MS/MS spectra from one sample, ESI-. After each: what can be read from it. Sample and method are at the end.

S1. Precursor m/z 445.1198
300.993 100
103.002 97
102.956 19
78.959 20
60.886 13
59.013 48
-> Ion formula probably C15H25O15-. A better scan would help confirm this. Retention time: 1.8 min. Energy setting: 40.

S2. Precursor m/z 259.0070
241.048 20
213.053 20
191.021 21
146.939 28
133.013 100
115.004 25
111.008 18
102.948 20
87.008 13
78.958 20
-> Ion formula C7H8NaO9-; adduct and structure open. This ion alone may not settle the call. The spectrum may be mixed. Retention time: 1.8 min. Energy setting: 40.

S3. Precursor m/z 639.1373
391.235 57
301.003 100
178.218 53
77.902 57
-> Ion formula probably C31H27O15-. This ion alone may not settle the call. Some main peaks are unassigned, so the spectrum may be mixed. The spectrum may be mixed. Retention time: 1.8 min. Energy setting: 40.

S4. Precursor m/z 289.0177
289.018 12 C10H9O10- (precursor)
243.065 5
133.013 100 C4H5O5-
115.003 34 C4H3O4-
96.960 3
71.013 9 C3H3O2-
-> Ion formula probably C10H9O10-. Retention time: 1.8 min. Energy setting: 40.
Ranked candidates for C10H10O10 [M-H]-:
0.10 O=CCC1(O)CC(=O)OC(C(=O)O)CC(=O)OOC1=O
0.04 1,4,7,10,13-pentaoxacyclopentadecane-2,5,8,11,14-pentone, O=C1COC(=O)COC(=O)COC(=O)COC(=O)CO1
0.86 none of these

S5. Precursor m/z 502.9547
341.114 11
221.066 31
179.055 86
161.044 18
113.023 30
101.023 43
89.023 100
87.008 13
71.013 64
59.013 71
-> No confident match or formula. The spectrum may be mixed. Retention time: 1.8 min. Energy setting: 40.

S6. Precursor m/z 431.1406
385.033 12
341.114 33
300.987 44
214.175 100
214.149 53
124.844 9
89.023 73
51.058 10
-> Ion formula probably C15H27O14-. A better scan would help confirm this. Some main peaks are unassigned, so the spectrum may be mixed. Retention time: 1.8 min. Energy setting: 40.

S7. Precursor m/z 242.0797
242.079 84 C7H17NO6P- (precursor)
168.044 28
153.903 8
103.920 30
96.959 13
84.900 10
78.958 100 O3P-
63.979 8
-> Ion formula C7H17NO6P-; adduct and structure open. A better scan would help confirm this. Retention time: 1.8 min. Energy setting: 40.

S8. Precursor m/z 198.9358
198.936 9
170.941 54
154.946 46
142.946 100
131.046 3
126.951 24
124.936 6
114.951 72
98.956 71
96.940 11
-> Likely inorganic or metal-containing ion. Retention time: 1.8 min. Energy setting: 40.

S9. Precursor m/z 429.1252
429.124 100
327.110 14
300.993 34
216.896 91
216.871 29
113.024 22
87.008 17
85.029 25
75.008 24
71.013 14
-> Ion formula probably C15H25O14-. A better scan would help confirm this. Retention time: 1.8 min. Energy setting: 40.

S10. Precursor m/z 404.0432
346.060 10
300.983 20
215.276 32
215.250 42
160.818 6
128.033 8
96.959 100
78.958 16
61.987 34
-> Likely inorganic or metal-containing ion. Retention time: 1.8 min. Energy setting: 40.

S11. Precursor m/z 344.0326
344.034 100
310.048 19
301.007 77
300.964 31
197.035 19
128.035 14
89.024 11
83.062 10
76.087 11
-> Unknown. Retention time: 1.8 min. Energy setting: 40.

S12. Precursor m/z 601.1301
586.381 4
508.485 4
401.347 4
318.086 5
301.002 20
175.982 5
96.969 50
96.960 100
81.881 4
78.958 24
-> Likely inorganic or metal-containing ion. Retention time: 1.8 min. Energy setting: 40.

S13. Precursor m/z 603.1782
446.171 23
445.202 17
383.443 17
300.983 100
113.024 19 C5H5O3-
96.959 24
71.013 22 C3H3O2-
-> Ion formula probably C22H35O19-. A better scan would help confirm this. Retention time: 1.8 min. Energy setting: 40.
Ranked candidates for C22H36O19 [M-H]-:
0.19 COC1C(C(=O)O)OC(OC2C(OC3COC(O)C(O)C3O)OCC(OC3OCC(O)C(O)C3O)C2O)C(O)C1O
0.13 alpha-GlcpA4Me-(1->2)-Xylp-(1->4)-Xylp-(1->4)-Xylp, COC1C(C(=O)O)OC(OC2C(OC3COC(OC4COC(O)C(O)C4O)C(O)C3O)OCC(O)C2O)C(O)C1O
0.04 O=C(O)C(=O)CC1OC(CO)C(O)C1OC1OC(C(O)CO)C(O)C(OC2OC(C(O)CO)C(O)C(O)C2O)C1O
0.64 none of these

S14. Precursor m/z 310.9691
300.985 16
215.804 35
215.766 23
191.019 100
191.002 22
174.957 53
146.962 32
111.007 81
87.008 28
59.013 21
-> Unassigned. The spectrum may be mixed. Retention time: 1.8 min. Energy setting: 40.

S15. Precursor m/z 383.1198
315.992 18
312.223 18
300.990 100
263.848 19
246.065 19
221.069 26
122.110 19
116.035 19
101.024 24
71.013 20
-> Ion formula probably C14H23O12-. This ion alone may not settle the call. Some main peaks are unassigned, so the spectrum may be mixed. Retention time: 1.8 min. Energy setting: 40.

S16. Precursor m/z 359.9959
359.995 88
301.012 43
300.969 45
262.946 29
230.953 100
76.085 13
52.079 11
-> Likely inorganic or metal-containing ion. Retention time: 1.8 min. Energy setting: 40.

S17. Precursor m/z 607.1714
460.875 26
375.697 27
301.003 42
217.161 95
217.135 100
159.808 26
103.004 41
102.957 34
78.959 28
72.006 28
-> No annotation. Retention time: 1.9 min. Energy setting: 40.

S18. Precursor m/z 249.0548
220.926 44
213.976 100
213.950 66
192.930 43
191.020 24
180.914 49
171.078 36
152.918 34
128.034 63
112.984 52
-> Ion formula probably C8H13N2O5S-. Some main peaks are unassigned, so the spectrum may be mixed. The spectrum may be mixed. Retention time: 1.9 min. Energy setting: 40.

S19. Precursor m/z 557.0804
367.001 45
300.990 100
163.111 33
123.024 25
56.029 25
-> Likely inorganic or metal-containing ion. A better scan would help confirm this. Retention time: 1.9 min. Energy setting: 40.

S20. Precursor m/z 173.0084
173.008 11 C6H5O6- (precursor)
154.947 29
129.055 10
129.018 32 C5H5O4-
115.003 21 C4H3O4-
113.023 44
111.008 68 C5H3O3-
85.028 100 C4H5O2-
71.013 11 C3H3O2-
67.054 13
-> Ion formula probably C6H5O6-. This ion alone may not settle the call. The spectrum may be mixed. Retention time: 1.9 min. Energy setting: 40.

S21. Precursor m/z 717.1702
549.160 12
460.932 14
429.910 13 C7HF3O18-•
300.989 30
299.883 12
217.016 100 C5H7F2O7-
213.002 15 C8H5O7-
72.062 11
69.082 11
-> Ion formula probably C24H36F3O21-. This ion alone may not settle the call. Retention time: 1.9 min. Energy setting: 40.

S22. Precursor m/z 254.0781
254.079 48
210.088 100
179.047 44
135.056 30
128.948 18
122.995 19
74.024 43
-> Ion formula probably C10H12N3O5-. Retention time: 1.9 min. Energy setting: 40.

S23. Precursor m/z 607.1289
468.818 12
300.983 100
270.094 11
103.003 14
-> Likely inorganic or metal-containing ion. The spectrum may be mixed. Retention time: 1.9 min. Energy setting: 40.

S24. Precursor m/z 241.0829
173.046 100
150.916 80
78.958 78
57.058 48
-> Likely inorganic or metal-containing ion. A better scan would help confirm this. Retention time: 1.9 min. Energy setting: 40.

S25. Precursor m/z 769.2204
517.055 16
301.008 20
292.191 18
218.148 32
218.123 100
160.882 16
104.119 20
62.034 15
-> Ion formula probably C34H41O20-. A better scan would help confirm this. Some main peaks are unassigned, so the spectrum may be mixed. Retention time: 1.9 min. Energy setting: 40.

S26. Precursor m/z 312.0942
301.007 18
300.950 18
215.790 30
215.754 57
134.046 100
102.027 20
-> Ion formula C11H14N5O6-; adduct and structure open. A better scan would help confirm this. Some main peaks are unassigned, so the spectrum may be mixed. Retention time: 1.9 min. Energy setting: 40.

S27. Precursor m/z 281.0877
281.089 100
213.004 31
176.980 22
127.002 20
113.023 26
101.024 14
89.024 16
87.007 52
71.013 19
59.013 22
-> Losses from the precursor: C6H12O6 to 101.024. Retention time: 1.9 min. Energy setting: 40.

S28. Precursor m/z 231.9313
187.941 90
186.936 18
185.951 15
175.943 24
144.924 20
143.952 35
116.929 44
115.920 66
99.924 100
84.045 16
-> Likely inorganic or metal-containing ion. Retention time: 1.9 min. Energy setting: 40.

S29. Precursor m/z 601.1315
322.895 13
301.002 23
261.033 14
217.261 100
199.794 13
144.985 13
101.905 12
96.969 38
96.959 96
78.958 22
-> Likely inorganic or metal-containing ion. Retention time: 1.9 min. Energy setting: 40.

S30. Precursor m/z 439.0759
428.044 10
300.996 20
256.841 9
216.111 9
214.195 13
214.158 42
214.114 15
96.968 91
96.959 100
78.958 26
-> Likely inorganic or metal-containing ion. A better scan would help confirm this. Retention time: 1.9 min. Energy setting: 40.

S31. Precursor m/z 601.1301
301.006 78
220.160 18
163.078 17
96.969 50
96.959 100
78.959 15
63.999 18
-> Likely inorganic or metal-containing ion. Retention time: 1.9 min. Energy setting: 40.

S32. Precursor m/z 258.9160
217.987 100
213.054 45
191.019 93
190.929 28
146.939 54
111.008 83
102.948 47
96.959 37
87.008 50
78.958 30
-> Likely inorganic or metal-containing ion. The spectrum may be mixed. Retention time: 1.9 min. Energy setting: 40.

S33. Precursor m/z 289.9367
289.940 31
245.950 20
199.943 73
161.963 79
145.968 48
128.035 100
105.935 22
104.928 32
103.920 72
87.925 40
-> Likely inorganic or metal-containing ion. Retention time: 1.9 min. Energy setting: 40.

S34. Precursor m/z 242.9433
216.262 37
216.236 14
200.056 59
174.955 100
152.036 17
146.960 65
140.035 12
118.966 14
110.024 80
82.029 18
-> No confident match or formula. The spectrum may be mixed. Retention time: 1.9 min. Energy setting: 40.

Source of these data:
Species: Triticum aestivum
MS platform: Thermo Q Exactive HF-X Orbitrap
This injection: material: grain; strain: Zhengmai 7698; method: negative polarity, C18; extract: 80% methanol; chromatography: Reversed phase; Thermo Hypersil GOLD C18 (100 x 2.1mm, 1.9um); cultivar: ZM7698
Title: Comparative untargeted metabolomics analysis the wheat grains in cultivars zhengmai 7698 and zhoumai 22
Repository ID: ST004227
